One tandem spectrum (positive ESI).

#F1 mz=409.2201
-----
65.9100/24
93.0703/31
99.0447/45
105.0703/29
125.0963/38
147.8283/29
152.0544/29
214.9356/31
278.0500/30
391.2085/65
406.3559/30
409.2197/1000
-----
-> Tentative composition C20H34NaO7+. RT 3.1 min.

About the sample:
Study organism: Homo sapiens
MS platform: Q Exactive
Study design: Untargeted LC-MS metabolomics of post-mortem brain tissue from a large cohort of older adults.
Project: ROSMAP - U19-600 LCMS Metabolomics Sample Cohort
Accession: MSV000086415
